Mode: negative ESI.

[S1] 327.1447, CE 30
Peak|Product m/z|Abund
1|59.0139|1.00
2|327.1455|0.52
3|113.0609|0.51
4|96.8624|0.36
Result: Best ion formula, uncertain: C16H23O7-. Confidence 0.78. The spectrum may be mixed. RT 254 s.
Fragment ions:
m/z 327.1455 precursor
m/z 113.0609 C6H9O2-
m/z 59.0139 C2H3O2-

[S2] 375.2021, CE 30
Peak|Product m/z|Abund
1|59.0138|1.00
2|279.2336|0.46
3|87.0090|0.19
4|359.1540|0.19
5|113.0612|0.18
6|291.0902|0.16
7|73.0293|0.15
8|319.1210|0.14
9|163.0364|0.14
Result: Best ion formula, uncertain: C18H31O8-. This scan alone may not settle the call. Confidence 0.88. The spectrum may be mixed. RT 254 s.
Fragment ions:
m/z 113.0612 C6H9O2-
m/z 87.0090 C3H3O3-
m/z 73.0293 C3H5O2-
m/z 59.0138 C2H3O2-

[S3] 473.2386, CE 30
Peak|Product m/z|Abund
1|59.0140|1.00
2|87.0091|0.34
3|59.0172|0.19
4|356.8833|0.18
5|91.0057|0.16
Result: Best ion formula, uncertain: C23H37O10-. Another ion of the same compound would help confirm this. Confidence 0.71. The spectrum may be mixed. RT 254 s.
Fragment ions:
m/z 87.0091 C3H3O3-
m/z 59.0140 C2H3O2-

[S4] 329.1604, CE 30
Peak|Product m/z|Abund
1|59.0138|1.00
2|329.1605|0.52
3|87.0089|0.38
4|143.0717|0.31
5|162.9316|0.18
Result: Best ion formula, uncertain: C16H25O7-. This scan alone may not settle the call. Confidence 0.83. The spectrum may be mixed. RT 255 s.
Fragment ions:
m/z 329.1605 precursor
m/z 143.0717 C7H11O3-
m/z 87.0089 C3H3O3-
m/z 59.0138 C2H3O2-

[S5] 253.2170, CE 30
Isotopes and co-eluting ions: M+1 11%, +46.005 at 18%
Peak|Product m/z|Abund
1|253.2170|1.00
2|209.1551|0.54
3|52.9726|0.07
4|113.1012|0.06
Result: C16H29O2-; most likely C16H30O2 as [M-H]-. No structure assigned. Confidence 0.73. RT 255 s.
Fragment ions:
m/z 253.2170 precursor
m/z 209.1551 C13H21O2- loss of C3H8

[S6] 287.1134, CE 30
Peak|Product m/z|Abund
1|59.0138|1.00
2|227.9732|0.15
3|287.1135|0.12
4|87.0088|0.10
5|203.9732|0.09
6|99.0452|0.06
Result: Best ion formula, uncertain: C13H19O7-. Confidence 0.56. The spectrum may be mixed. RT 255 s.
Fragment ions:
m/z 287.1135 precursor
m/z 99.0452 C5H7O2-
m/z 87.0088 C3H3O3-
m/z 59.0138 C2H3O2-

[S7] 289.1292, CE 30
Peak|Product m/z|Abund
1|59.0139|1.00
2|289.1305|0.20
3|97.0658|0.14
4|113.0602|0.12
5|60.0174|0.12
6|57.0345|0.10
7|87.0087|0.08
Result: Best ion formula, uncertain: C13H21O7-. Confidence 0.77. The spectrum may be mixed. RT 255 s.
Fragment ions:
m/z 289.1305 precursor
m/z 113.0602 C6H9O2-
m/z 97.0658 C6H9O-
m/z 87.0087 C3H3O3-
m/z 59.0139 C2H3O2-
m/z 57.0345 C3H5O-

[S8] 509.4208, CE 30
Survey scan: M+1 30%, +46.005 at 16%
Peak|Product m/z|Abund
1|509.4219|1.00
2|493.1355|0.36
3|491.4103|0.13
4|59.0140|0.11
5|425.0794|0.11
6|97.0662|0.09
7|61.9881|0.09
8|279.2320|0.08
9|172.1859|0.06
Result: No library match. Formula: undetermined. Mass differences fit H2O to 491.4103. RT 255 s.

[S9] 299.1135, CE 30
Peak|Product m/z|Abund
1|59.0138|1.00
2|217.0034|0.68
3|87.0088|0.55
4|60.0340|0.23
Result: Best ion formula, uncertain: C14H19O7-. Confidence 0.64. The spectrum may be mixed. RT 255 s.
Fragment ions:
m/z 87.0088 C3H3O3-
m/z 59.0138 C2H3O2-

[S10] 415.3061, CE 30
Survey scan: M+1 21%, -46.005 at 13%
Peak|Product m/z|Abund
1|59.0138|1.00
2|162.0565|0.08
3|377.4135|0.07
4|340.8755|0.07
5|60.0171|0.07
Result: Best ion formula, uncertain: C23H43O6-. Confidence 0.85. RT 255 s.
Fragment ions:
m/z 59.0138 C2H3O2-

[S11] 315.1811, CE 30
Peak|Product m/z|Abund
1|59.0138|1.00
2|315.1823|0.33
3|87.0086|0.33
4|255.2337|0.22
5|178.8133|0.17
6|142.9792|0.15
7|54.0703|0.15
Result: The ion is C16H27O6-. This scan alone may not settle the call. Confidence 0.97. The spectrum may be mixed. RT 255 s.
Fragment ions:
m/z 315.1823 precursor
m/z 87.0086 C3H3O3-
m/z 59.0138 C2H3O2-

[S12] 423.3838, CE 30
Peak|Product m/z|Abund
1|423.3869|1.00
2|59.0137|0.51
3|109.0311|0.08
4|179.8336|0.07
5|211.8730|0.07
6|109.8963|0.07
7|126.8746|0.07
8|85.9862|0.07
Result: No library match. Candidate ion formulas, none certain: C27H51O3- (31% of fragment height). The spectrum may be mixed. RT 256 s.

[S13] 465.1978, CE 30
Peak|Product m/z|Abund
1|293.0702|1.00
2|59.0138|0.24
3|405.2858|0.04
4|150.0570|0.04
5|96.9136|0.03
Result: Best ion formula, uncertain: C20H33O12-. Another ion of the same compound would help confirm this. The spectrum may be mixed. RT 256 s.

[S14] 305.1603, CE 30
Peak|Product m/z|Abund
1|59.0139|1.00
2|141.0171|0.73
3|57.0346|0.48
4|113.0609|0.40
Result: Best ion formula, uncertain: C14H25O7-. This scan alone may not settle the call. Confidence 0.83. The spectrum may be mixed. RT 256 s.
Fragment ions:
m/z 113.0609 C6H9O2-
m/z 59.0139 C2H3O2-
m/z 57.0346 C3H5O-

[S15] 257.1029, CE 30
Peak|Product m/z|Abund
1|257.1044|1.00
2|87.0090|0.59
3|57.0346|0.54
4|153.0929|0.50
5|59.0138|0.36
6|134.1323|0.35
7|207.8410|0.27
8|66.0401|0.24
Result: The ion is C12H17O6-. This scan alone may not settle the call. Confidence 0.96. The spectrum may be mixed. RT 256 s.
Fragment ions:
m/z 257.1044 precursor
m/z 153.0929 C9H13O2-
m/z 87.0090 C3H3O3-
m/z 59.0138 C2H3O2-
m/z 57.0346 C3H5O-

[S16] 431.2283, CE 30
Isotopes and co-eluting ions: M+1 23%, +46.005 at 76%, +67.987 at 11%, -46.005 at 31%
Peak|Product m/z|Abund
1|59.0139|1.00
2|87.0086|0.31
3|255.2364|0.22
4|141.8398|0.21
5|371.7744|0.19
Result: The ion is C21H35O9-. This scan alone may not settle the call. Confidence 0.98. RT 256 s.
Fragment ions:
m/z 87.0086 C3H3O3-
m/z 59.0139 C2H3O2-

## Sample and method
Organism or sample type: Caenorhabditis elegans
Mass spectrometer: Thermo Orbitrap ID-X Tribrid
Preparation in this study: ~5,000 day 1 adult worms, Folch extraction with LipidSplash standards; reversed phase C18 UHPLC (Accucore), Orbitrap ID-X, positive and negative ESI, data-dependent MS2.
Medium: NGM plates with OP50, 51 mM NaCl
Method: negative mode lipidomics, C18
Genotype: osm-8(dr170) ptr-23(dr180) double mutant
Material: whole worms (day 1 adults)
Time: day 1 adult
Dataset: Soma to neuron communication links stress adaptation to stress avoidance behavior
